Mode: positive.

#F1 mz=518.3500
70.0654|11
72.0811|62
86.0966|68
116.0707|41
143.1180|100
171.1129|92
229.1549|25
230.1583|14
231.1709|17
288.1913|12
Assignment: Small ions: 116.0707 C5H10NO2+, 86.0966 C5H12N+, 72.0811 C4H10N+, 70.0654 C4H8N+. Often a marker: 86.0966 (leucine or isoleucine immonium); isomers are possible. Retention time: 1.0 min.

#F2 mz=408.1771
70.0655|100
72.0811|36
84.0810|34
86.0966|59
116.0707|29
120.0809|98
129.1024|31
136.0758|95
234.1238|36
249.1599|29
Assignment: Small ions: 116.0707 C5H10NO2+, 86.0966 C5H12N+, 84.0810 C5H10N+, 72.0811 C4H10N+, 70.0655 C4H8N+. Often a marker: 86.0966 (leucine or isoleucine immonium), 84.0810 (lysine or pipecolate immonium), 70.0655 (proline immonium); isomers are possible. Ranked ion formulas (unconfirmed): C19H26N3O7+ 0.20. Retention time: 0.9 min.

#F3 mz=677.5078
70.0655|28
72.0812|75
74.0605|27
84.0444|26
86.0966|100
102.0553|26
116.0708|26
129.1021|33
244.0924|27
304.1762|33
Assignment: Small ions: 116.0708 C5H10NO2+, 102.0553 C4H8NO2+, 86.0966 C5H12N+, 84.0444 C4H6NO+, 74.0605 C3H8NO+, 72.0812 C4H10N+, 70.0655 C4H8N+. Often a marker: 86.0966 (leucine or isoleucine immonium), 84.0444 (glutamate or glutamine fragment), 70.0655 (proline immonium); isomers are possible. Ranked ion formulas (unconfirmed): C39H69N2O7+ 0.19. Retention time: 0.8 min.

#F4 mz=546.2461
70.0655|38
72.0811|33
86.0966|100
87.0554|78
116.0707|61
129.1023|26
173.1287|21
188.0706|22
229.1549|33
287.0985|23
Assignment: Small ions: 116.0707 C5H10NO2+, 87.0554 C3H7N2O+, 86.0966 C5H12N+, 72.0811 C4H10N+, 70.0655 C4H8N+. Often a marker: 86.0966 (leucine or isoleucine immonium), 70.0655 (proline immonium); isomers are possible. Retention time: 0.9 min.

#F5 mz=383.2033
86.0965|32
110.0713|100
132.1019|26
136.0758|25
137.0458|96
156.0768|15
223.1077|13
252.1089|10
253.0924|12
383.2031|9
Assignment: Tentative composition C16H27N6O5+. The call may need more than this one scan. Confidence 0.60. Retention time: 0.4 min.
Fragment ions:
- m/z 383.2031 C16H27N6O5+ (precursor)
- m/z 253.0924 C10H13N4O4+ (C6H14N2O lost)
- m/z 252.1089 C10H14N5O3+ (C6H13NO2 lost)
- m/z 223.1077 C11H15N2O3+ (C5H12N4O2 lost)
- m/z 156.0768 C6H10N3O2+
- m/z 137.0458 C5H5N4O+
- m/z 136.0758 C8H10NO+
- m/z 132.1019 C6H14NO2+
- m/z 110.0713 C5H8N3+
- m/z 86.0965 C5H12N+
Possible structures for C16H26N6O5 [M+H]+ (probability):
- PyroGlu-Pro-Arg, NC(N)=NCCCC(NC(=O)C1CCCN1C(=O)C1CCC(=O)N1)C(=O)O, p=0.31
- none of these, p=0.69

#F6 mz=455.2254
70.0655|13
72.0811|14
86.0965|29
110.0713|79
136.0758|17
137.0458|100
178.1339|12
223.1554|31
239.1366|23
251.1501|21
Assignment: Small ions: 86.0965 C5H12N+, 72.0811 C4H10N+, 70.0655 C4H8N+. Often a marker: 86.0965 (leucine or isoleucine immonium); isomers are possible. Retention time: 0.4 min.

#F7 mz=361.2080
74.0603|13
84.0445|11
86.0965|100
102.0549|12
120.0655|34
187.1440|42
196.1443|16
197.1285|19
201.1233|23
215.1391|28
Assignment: [M+H]+ of C15H28N4O6; a weak lead is Leu-Gln-Thr, CC(C)CC(N)C(=O)NC(CCC(N)=O)C(=O)NC(C(=O)O)C(C)O or something close to it. Confidence 0.52. Retention time: 0.5 min.
Fragment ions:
- m/z 215.1391 C10H19N2O3+ (C5H10N2O3 lost)
- m/z 201.1233 C9H17N2O3+ (C6H12N2O3 lost)
- m/z 197.1285 C10H17N2O2+ (C5H12N2O4 lost)
- m/z 196.1443 C10H18N3O+ (C5H11NO5 lost)
- m/z 187.1440 C9H19N2O2+ (C6H10N2O4 lost)
- m/z 102.0549 C4H8NO2+
- m/z 86.0965 C5H12N+
- m/z 84.0445 C4H6NO+
- m/z 74.0603 C3H8NO+
Possible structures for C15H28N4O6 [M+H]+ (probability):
- Leu-Gln-Thr, CC(C)CC(N)C(=O)NC(CCC(N)=O)C(=O)NC(C(=O)O)C(C)O, p=0.33
- Leu-Thr-Gln, CC(C)CC(N)C(=O)NC(C(=O)NC(CCC(N)=O)C(=O)O)C(C)O, p=0.05
- Ile-Gln-Thr, CCC(C)C(N)C(=O)NC(CCC(N)=O)C(=O)NC(C(=O)O)C(C)O, p=0.05
- none of these, p=0.57

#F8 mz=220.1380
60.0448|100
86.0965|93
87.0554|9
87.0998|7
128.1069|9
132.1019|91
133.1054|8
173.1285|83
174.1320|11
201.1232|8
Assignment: [M+H]+ of C9H18N2O4; a weak lead is Serylleucine, CC(C)CC(NC(=O)C(N)CO)C(=O)O or something close to it. Class: Carboxylic acids and derivatives. What was isolated is the M+1 isotope of that ion. Confidence 0.57. Retention time: 0.5 min.

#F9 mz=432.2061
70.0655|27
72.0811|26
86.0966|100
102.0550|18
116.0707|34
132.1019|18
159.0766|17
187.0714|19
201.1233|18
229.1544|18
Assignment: Tentative composition C17H30N5O8+. A better scan would help confirm this. Confidence 0.69. Retention time: 0.9 min.
Fragment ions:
- m/z 229.1544 C11H21N2O3+
- m/z 201.1233 C9H17N2O3+
- m/z 187.0714 C7H11N2O4+
- m/z 159.0766 C6H11N2O3+
- m/z 132.1019 C6H14NO2+
- m/z 116.0707 C5H10NO2+
- m/z 102.0550 C4H8NO2+
- m/z 86.0966 C5H12N+
- m/z 72.0811 C4H10N+
- m/z 70.0655 C4H8N+

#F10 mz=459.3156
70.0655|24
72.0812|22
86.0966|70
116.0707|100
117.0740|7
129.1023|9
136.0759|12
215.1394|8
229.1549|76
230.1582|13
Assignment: Small ions: 136.0759 C8H10NO+, 116.0707 C5H10NO2+, 86.0966 C5H12N+, 72.0812 C4H10N+, 70.0655 C4H8N+. Often a marker: 86.0966 (leucine or isoleucine immonium), 70.0655 (proline immonium); isomers are possible. Retention time: 0.8 min.

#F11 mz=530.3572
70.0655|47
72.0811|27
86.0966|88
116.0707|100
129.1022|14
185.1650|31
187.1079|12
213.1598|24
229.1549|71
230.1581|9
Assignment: Small ions: 116.0707 C5H10NO2+, 86.0966 C5H12N+, 72.0811 C4H10N+, 70.0655 C4H8N+. Often a marker: 86.0966 (leucine or isoleucine immonium), 70.0655 (proline immonium); isomers are possible. Ranked ion formulas (unconfirmed): C30H48N3O5+ 0.11. Retention time: 0.8 min.

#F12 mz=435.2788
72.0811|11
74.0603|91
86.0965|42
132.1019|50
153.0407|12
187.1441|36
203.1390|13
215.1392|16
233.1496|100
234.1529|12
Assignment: Small ions: 86.0965 C5H12N+, 74.0603 C3H8NO+, 72.0811 C4H10N+. Often a marker: 86.0965 (leucine or isoleucine immonium); isomers are possible. Retention time: 0.6 min.

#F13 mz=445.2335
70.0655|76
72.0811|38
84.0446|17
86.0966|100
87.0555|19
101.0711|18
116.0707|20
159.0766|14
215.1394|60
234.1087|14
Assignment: Small ions: 159.0766 C6H11N2O3+, 116.0707 C5H10NO2+, 101.0711 C4H9N2O+, 87.0555 C3H7N2O+, 86.0966 C5H12N+, 84.0446 C4H6NO+, 72.0811 C4H10N+, 70.0655 C4H8N+. Often a marker: 86.0966 (leucine or isoleucine immonium), 84.0446 (glutamate or glutamine fragment), 70.0655 (proline immonium); isomers are possible. Ranked ion formulas (unconfirmed): C24H33N2O6+ 0.35. Retention time: 0.8 min.

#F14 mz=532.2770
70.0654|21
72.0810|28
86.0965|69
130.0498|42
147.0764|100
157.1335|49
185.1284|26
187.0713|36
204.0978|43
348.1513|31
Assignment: Small ions: 147.0764 C5H11N2O3+, 130.0498 C5H8NO3+, 86.0965 C5H12N+, 72.0810 C4H10N+, 70.0654 C4H8N+. Often a marker: 70.0654 (proline immonium); isomers are possible. Retention time: 0.5 min.

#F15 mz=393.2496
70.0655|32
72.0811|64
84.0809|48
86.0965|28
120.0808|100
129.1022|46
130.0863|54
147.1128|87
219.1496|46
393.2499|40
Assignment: [M+H]+ of C20H32N4O4; a weak lead is phenylalanylvalyllysine, CC(C)C(NC(=O)C(N)Cc1ccccc1)C(=O)NC(CCCCN)C(=O)O or something close to it. Class: Polypeptides. Confidence 0.52. Retention time: 0.5 min.
Fragment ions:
- m/z 393.2499 C20H33N4O4+ (precursor)
- m/z 219.1496 C13H19N2O+ (C7H14N2O3 lost)
- m/z 147.1128 C6H15N2O2+
- m/z 130.0863 C6H12NO2+
- m/z 86.0965 C5H12N+
- m/z 84.0809 C5H10N+
- m/z 72.0811 C4H10N+
- m/z 70.0655 C4H8N+
Possible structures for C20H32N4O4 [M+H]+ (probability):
- phenylalanylvalyllysine, CC(C)C(NC(=O)C(N)Cc1ccccc1)C(=O)NC(CCCCN)C(=O)O, p=0.11
- valylphenylalanyllysine, CC(C)C(N)C(=O)NC(Cc1ccccc1)C(=O)NC(CCCCN)C(=O)O, p=0.04
- none of these, p=0.85

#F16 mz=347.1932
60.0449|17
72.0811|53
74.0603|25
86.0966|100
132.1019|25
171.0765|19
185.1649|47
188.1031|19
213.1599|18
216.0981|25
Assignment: [M+H]+ of C14H26N4O6; a weak lead is Ser-Gln-Ile, CCC(C)C(NC(=O)C(CCC(N)=O)NC(=O)C(N)CO)C(=O)O or something close to it. Class: Carboxylic acids and derivatives. Confidence 0.51. Retention time: 0.7 min.
Fragment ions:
- m/z 216.0981 C8H14N3O4+ (C6H13NO2 lost)
- m/z 213.1599 C11H21N2O2+ (C3H6N2O4 lost)
- m/z 188.1031 C7H14N3O3+ (C7H13NO3 lost)
- m/z 185.1649 C10H21N2O+ (C4H6N2O5 lost)
- m/z 171.0765 C7H11N2O3+ (C7H16N2O3 lost)
- m/z 132.1019 C6H14NO2+
- m/z 86.0966 C5H12N+
- m/z 74.0603 C3H8NO+
- m/z 72.0811 C4H10N+
- m/z 60.0449 C2H6NO+
Possible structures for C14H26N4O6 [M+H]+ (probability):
- Ser-Gln-Ile, CCC(C)C(NC(=O)C(CCC(N)=O)NC(=O)C(N)CO)C(=O)O, p=0.12
- Gln-Ser-Ile, CCC(C)C(NC(=O)C(CO)NC(=O)C(N)CCC(N)=O)C(=O)O, p=0.05
- Ser-Gln-Leu, CC(C)CC(NC(=O)C(CCC(N)=O)NC(=O)C(N)CO)C(=O)O, p=0.04
- Gln-Ser-Leu, CC(C)CC(NC(=O)C(CO)NC(=O)C(N)CCC(N)=O)C(=O)O, p=0.03
- none of these, p=0.76

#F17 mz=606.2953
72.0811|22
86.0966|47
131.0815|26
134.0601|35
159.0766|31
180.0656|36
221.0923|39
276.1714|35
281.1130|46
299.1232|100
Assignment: Small ions: 159.0766 C6H11N2O3+, 131.0815 C5H11N2O2+, 86.0966 C5H12N+, 72.0811 C4H10N+. Often a marker: 86.0966 (leucine or isoleucine immonium); isomers are possible. Retention time: 0.7 min.

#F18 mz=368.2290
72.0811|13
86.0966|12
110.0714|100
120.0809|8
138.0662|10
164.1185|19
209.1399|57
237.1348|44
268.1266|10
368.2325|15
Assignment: Likely formula C17H29N5O4 ([M+H]+, ion C17H30N5O4+). Confidence 0.99. Retention time: 0.8 min.
Fragment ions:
- m/z 368.2325 C17H30N5O4+ (precursor)
- m/z 237.1348 C11H17N4O2+ (C6H13NO2 lost)
- m/z 209.1399 C10H17N4O+ (C7H13NO3 lost)
- m/z 164.1185 C9H14N3+
- m/z 138.0662 C6H8N3O+
- m/z 110.0714 C5H8N3+
- m/z 86.0966 C5H12N+
- m/z 72.0811 C4H10N+
Possible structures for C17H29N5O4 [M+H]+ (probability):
- CCC(C)C(NC(=O)C(NC(=O)C(N)Cc1cnc[nH]1)C(C)C)C(=O)O, p=0.17
- CC(C)CC(NC(=O)C(NC(=O)C(N)Cc1cnc[nH]1)C(C)C)C(=O)O, p=0.06
- none of these, p=0.77

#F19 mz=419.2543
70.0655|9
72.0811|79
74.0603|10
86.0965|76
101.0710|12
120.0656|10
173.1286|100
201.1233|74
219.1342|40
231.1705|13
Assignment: Small ions: 101.0710 C4H9N2O+, 86.0965 C5H12N+, 74.0603 C3H8NO+, 72.0811 C4H10N+, 70.0655 C4H8N+. Often a marker: 86.0965 (leucine or isoleucine immonium); isomers are possible. Ranked ion formulas (unconfirmed): C23H35N2O5+ 0.23. Retention time: 0.7 min.

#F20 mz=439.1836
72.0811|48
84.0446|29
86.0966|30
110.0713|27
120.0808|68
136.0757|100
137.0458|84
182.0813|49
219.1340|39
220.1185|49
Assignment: Tentative composition C19H27N4O8+. Confidence 0.56. Retention time: 0.6 min.
Fragment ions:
- m/z 220.1185 C9H18NO5+
- m/z 219.1340 C9H19N2O4+
- m/z 182.0813 C9H12NO3+
- m/z 137.0458 C5H5N4O+
- m/z 136.0757 C8H10NO+
- m/z 110.0713 C5H8N3+
- m/z 86.0966 C5H12N+
- m/z 84.0446 C4H6NO+
- m/z 72.0811 C4H10N+
Possible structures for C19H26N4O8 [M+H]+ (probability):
- Glu-Gln-Tyr, NC(=O)CCC(NC(=O)C(N)CCC(=O)O)C(=O)NC(Cc1ccc(O)cc1)C(=O)O, p=0.16
- Gln-Glu-Tyr, NC(=O)CCC(N)C(=O)NC(CCC(=O)O)C(=O)NC(Cc1ccc(O)cc1)C(=O)O, p=0.04
- none of these, p=0.80

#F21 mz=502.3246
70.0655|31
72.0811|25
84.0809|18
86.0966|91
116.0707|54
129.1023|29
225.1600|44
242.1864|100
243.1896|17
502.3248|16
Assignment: Small ions: 116.0707 C5H10NO2+, 86.0966 C5H12N+, 84.0809 C5H10N+, 72.0811 C4H10N+, 70.0655 C4H8N+. Often a marker: 86.0966 (leucine or isoleucine immonium), 84.0809 (lysine or pipecolate immonium), 70.0655 (proline immonium); isomers are possible. Retention time: 0.7 min.

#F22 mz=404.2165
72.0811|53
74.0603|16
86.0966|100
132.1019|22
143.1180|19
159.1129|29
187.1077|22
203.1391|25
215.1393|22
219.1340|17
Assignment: Small ions: 86.0966 C5H12N+, 74.0603 C3H8NO+, 72.0811 C4H10N+. Often a marker: 86.0966 (leucine or isoleucine immonium); isomers are possible. Ranked ion formulas (unconfirmed): C21H30N3O5+ 0.09. Retention time: 0.6 min.

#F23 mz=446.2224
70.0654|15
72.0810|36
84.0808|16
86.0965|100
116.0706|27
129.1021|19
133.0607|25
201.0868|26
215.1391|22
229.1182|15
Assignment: Likely formula C18H31N5O8 ([M+H]+, ion C18H32N5O8+). Confidence 0.75. Retention time: 0.5 min.
Fragment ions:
- m/z 229.1182 C10H17N2O4+
- m/z 215.1391 C10H19N2O3+
- m/z 201.0868 C8H13N2O4+
- m/z 133.0607 C4H9N2O3+
- m/z 116.0706 C5H10NO2+
- m/z 86.0965 C5H12N+
- m/z 84.0808 C5H10N+
- m/z 72.0810 C4H10N+
- m/z 70.0654 C4H8N+

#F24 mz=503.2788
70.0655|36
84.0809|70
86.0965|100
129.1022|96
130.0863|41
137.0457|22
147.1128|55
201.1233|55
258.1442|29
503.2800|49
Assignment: Small ions: 147.1128 C6H15N2O2+, 86.0965 C5H12N+, 84.0809 C5H10N+, 70.0655 C4H8N+. Often a marker: 86.0965 (leucine or isoleucine immonium), 84.0809 (lysine or pipecolate immonium), 70.0655 (proline immonium); isomers are possible. Retention time: 0.4 min.

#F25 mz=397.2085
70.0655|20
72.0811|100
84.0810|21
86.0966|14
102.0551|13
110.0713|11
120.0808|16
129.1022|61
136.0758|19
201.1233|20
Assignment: Tentative composition C18H29N4O6+. The call may need more than this one scan. Confidence 0.67. Retention time: 1.0 min.
Fragment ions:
- m/z 201.1233 C9H17N2O3+ (C9H12N2O3 lost)
- m/z 136.0758 C8H10NO+
- m/z 110.0713 C5H8N3+
- m/z 102.0551 C4H8NO2+
- m/z 86.0966 C5H12N+
- m/z 84.0810 C5H10N+
- m/z 72.0811 C4H10N+
- m/z 70.0655 C4H8N+
Possible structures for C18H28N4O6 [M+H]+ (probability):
- CC(C)CC(NC(=O)CNC(=O)C1CCC(=O)N1)C(=O)N1CCCC1C(=O)O (in silico), p=0.09
- CCC(C)C(NC(=O)CNC(=O)C1CCC(=O)N1)C(=O)N1CCCC1C(=O)O (in silico), p=0.04
- none of these, p=0.87

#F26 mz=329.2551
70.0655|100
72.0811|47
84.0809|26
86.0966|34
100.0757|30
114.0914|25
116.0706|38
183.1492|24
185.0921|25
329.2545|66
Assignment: Tentative composition C16H33N4O3+. Confidence 0.50. Retention time: 0.7 min.
Fragment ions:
- m/z 329.2545 C16H33N4O3+ (precursor)
- m/z 185.0921 C8H13N2O3+ (C8H20N2 lost)
- m/z 183.1492 C10H19N2O+ (C6H14N2O2 lost)
- m/z 116.0706 C5H10NO2+
- m/z 114.0914 C6H12NO+
- m/z 100.0757 C5H10NO+
- m/z 86.0966 C5H12N+
- m/z 84.0809 C5H10N+
- m/z 72.0811 C4H10N+
- m/z 70.0655 C4H8N+

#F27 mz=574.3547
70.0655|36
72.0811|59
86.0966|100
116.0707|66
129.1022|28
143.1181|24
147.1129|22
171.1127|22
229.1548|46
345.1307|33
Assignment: Likely formula C25H47N7O8 ([M+H]+, ion C25H48N7O8+). A better scan would help confirm this. Confidence 0.89. Retention time: 1.0 min.
Fragment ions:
- m/z 345.1307 C14H21N2O8+
- m/z 229.1548 C11H21N2O3+
- m/z 171.1127 C8H15N2O2+
- m/z 147.1129 C6H15N2O2+
- m/z 143.1181 C7H15N2O+
- m/z 116.0707 C5H10NO2+
- m/z 86.0966 C5H12N+
- m/z 72.0811 C4H10N+
- m/z 70.0655 C4H8N+

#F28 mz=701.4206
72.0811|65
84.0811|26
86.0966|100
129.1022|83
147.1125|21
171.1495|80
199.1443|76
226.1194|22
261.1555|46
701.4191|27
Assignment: Small ions: 171.1495 C9H19N2O+, 147.1125 C6H15N2O2+, 86.0966 C5H12N+, 84.0811 C5H10N+, 72.0811 C4H10N+. Often a marker: 86.0966 (leucine or isoleucine immonium), 84.0811 (lysine or pipecolate immonium); isomers are possible. Retention time: 0.8 min.

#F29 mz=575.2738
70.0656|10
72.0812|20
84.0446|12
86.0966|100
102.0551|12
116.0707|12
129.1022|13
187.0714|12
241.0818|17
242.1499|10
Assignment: Small ions: 116.0707 C5H10NO2+, 102.0551 C4H8NO2+, 86.0966 C5H12N+, 84.0446 C4H6NO+, 72.0812 C4H10N+, 70.0656 C4H8N+. Often a marker: 86.0966 (leucine or isoleucine immonium); isomers are possible. Retention time: 0.8 min.

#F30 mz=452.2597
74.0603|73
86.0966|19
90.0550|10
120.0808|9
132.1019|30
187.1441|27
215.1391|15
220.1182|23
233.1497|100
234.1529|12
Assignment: Small ions: 90.0550 C3H8NO2+, 86.0966 C5H12N+, 74.0603 C3H8NO+. Often a marker: 86.0966 (leucine or isoleucine immonium); isomers are possible. Retention time: 0.6 min.

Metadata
Sample origin: Mus musculus
Acquired on: Q Exactive
Study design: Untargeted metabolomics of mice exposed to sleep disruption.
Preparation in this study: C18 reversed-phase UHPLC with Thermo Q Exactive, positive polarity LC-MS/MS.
Treatment: sleep disruption (group not specified)
Strain: C57BL/6N
Method: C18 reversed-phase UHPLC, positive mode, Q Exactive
Title: ONR MouseStudy
